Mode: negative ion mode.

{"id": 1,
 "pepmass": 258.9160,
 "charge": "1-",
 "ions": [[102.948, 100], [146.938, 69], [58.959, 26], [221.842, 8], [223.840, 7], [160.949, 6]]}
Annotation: Likely inorganic or metal-containing ion. Estimated probability 0.80. Retention time: 334 s. Energy setting: 35.

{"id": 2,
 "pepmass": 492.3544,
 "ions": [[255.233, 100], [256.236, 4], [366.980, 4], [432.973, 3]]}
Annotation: Tentative formulas, best first: C25H50NO8- (42% of fragment height). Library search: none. Retention time: 612 s. Energy setting: 35.

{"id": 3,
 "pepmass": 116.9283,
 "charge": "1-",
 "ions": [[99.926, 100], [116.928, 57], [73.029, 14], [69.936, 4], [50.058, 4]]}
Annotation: Likely inorganic or metal-containing ion. Estimated probability 0.65. Retention time: 637 s. Energy setting: 35.

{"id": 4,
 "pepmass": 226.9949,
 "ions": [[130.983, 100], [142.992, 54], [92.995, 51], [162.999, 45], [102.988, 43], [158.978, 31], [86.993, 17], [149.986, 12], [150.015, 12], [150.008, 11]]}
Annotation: Best ion formula, uncertain: C5H2F7O2-. This spectrum alone may not be enough to confirm it. Much of the strong signal is not assigned to this ion. The spectrum may be mixed. Retention time: 611 s. Energy setting: 35.

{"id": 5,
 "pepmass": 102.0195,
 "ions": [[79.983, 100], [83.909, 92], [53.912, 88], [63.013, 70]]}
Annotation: Likely inorganic or metal-containing ion. Estimated probability 0.65. Retention time: 792 s. Energy setting: 35.

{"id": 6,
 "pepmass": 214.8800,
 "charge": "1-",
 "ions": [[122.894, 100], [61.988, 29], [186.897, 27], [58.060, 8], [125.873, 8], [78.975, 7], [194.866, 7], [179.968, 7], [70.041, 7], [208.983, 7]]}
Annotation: Likely inorganic or metal-containing ion. A better scan would help confirm this. Estimated probability 0.78. Retention time: 263 s. Energy setting: 35.

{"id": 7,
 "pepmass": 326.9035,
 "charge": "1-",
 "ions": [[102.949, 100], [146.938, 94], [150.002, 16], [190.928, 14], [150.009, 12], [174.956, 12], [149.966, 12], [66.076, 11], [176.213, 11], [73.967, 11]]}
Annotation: Likely inorganic or metal-containing ion. Estimated probability 0.80. Retention time: 357 s. Energy setting: 35.

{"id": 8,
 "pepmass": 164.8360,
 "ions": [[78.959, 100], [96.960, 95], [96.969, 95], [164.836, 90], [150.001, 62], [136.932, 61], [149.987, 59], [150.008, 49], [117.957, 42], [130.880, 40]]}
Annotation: Likely inorganic or metal-containing ion. Estimated probability 0.80. The spectrum may be mixed. Retention time: 368 s. Energy setting: 35.

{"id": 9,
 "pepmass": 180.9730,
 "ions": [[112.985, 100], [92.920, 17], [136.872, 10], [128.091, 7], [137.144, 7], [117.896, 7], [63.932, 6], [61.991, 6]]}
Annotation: [M-H+HCOONa]- of C2HF3O2, probably Trifluoroacetic acid, O=C(O)C(F)(F)F. Another ion of the same compound would help confirm this. Estimated probability 0.72. Retention time: 641 s. Energy setting: 35.
Peak assignments: 112.985 C2F3O2-

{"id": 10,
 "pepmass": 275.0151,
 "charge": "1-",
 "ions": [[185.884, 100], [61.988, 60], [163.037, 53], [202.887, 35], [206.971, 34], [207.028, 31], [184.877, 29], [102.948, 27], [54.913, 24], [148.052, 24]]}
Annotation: Likely inorganic or metal-containing ion. Estimated probability 0.65. Retention time: 300 s. Energy setting: 35.

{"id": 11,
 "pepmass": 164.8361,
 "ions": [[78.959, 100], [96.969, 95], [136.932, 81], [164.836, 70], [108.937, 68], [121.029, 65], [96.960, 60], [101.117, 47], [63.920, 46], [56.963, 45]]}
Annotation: Likely inorganic or metal-containing ion. Estimated probability 0.80. The spectrum may be mixed. Retention time: 410 s. Energy setting: 35.

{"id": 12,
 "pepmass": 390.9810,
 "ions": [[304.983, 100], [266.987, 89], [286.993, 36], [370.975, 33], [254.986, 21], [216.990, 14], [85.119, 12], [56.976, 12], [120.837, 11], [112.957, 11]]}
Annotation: Likely inorganic or metal-containing ion. Estimated probability 0.65. Retention time: 596 s. Energy setting: 35.

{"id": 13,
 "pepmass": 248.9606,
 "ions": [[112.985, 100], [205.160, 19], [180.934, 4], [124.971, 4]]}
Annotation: Likely inorganic or metal-containing ion. Estimated probability 0.65. Retention time: 652 s. Energy setting: 35.

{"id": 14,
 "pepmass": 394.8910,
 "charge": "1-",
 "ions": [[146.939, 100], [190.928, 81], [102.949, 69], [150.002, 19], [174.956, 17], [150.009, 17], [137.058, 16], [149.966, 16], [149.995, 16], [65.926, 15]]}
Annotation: Likely inorganic or metal-containing ion. Estimated probability 0.65. Retention time: 359 s. Energy setting: 35.

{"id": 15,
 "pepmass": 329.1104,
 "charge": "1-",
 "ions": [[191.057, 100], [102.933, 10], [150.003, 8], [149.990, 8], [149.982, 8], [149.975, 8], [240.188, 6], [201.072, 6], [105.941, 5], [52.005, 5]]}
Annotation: Tentative formulas, best first: C12H17N4O7- (30% of fragment height). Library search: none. Retention time: 320 s. Energy setting: 35.

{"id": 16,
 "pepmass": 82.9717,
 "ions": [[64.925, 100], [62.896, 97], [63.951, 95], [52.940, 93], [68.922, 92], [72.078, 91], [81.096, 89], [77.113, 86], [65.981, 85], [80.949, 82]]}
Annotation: Likely inorganic or metal-containing ion. Estimated probability 0.65. Retention time: 242 s. Energy setting: 35.

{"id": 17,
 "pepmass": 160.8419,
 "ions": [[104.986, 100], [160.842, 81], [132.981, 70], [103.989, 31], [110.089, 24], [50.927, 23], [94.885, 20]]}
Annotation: Likely inorganic or metal-containing ion. Estimated probability 0.80. Retention time: 729 s. Energy setting: 35.

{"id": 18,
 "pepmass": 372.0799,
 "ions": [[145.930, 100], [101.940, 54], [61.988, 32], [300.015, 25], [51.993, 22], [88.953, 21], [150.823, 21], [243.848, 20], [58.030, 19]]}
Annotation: Likely inorganic or metal-containing ion. Estimated probability 0.65. The spectrum may be mixed. Retention time: 316 s. Energy setting: 35.

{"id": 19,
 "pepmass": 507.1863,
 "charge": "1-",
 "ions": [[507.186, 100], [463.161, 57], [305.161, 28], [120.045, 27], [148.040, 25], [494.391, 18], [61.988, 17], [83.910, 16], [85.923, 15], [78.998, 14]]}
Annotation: Composition C24H28N4NaO7-; not identified further. Another ion of the same compound would help confirm this. Retention time: 488 s. Energy setting: 35.

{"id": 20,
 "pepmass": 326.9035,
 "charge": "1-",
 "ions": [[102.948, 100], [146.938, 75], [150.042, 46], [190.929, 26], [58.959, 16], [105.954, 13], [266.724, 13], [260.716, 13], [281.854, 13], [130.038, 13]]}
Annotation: Likely inorganic or metal-containing ion. Estimated probability 0.80. Retention time: 307 s. Energy setting: 35.

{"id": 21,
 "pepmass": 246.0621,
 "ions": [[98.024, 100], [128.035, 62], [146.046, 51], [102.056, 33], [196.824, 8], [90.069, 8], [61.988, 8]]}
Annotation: [M-H]- of C9H13NO7, probably N(2)-Succinylglutamate, O=C(O)CCC(=O)NC(CCC(=O)O)C(=O)O. Likely class: Carboxylic acids and derivatives. Estimated probability 0.71. Retention time: 184 s. Energy setting: 35.
Peak assignments: 98.024 C4H4NO2-; 102.056 C4H8NO2-; 128.035 C5H6NO3-; 146.046 C5H8NO4- (piece *NC(CCC(=O)O)C(=O)O)
Candidates for C9H13NO7 [M-H]-, with the chance of each: N(2)-Succinylglutamate, O=C(O)CCC(=O)NC(CCC(=O)O)C(=O)O (0.71); not listed (0.29)

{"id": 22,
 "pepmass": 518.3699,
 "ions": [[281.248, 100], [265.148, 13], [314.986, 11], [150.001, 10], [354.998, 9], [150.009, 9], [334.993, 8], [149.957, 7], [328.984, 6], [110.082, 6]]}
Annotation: Tentative formulas, best first: C27H52NO8- (35% of fragment height). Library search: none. Retention time: 618 s. Energy setting: 35.

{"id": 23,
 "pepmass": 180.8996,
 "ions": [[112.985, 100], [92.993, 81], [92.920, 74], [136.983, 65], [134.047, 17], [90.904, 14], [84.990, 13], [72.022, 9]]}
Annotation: Likely inorganic or metal-containing ion. Estimated probability 0.80. The spectrum may be mixed. Retention time: 428 s. Energy setting: 35.

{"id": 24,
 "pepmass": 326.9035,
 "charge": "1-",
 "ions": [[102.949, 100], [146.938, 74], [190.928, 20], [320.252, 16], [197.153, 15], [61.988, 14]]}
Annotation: Likely inorganic or metal-containing ion. Estimated probability 0.80. Retention time: 800 s. Energy setting: 35.

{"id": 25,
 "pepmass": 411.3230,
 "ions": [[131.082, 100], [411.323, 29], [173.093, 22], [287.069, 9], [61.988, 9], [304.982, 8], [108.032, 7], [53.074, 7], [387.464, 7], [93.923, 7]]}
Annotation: Likely formula C23H44N2O4 ([M-H]-, ion C23H43N2O4-). A better scan would help confirm this. Estimated probability 0.92. Retention time: 602 s. Energy setting: 35.
Peak assignments: 131.082 C5H11N2O2-; 173.093 C7H13N2O3-; 411.323 C23H43N2O4- (precursor)

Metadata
Organism or sample type: Vibrio cholerae
Acquired on: Thermo Fusion Orbitrap
Genotype: wild type
Material: bacterial cells
Strain: N16961 background
Method: rp neg
Run details: sample source: Bacterial origin
Data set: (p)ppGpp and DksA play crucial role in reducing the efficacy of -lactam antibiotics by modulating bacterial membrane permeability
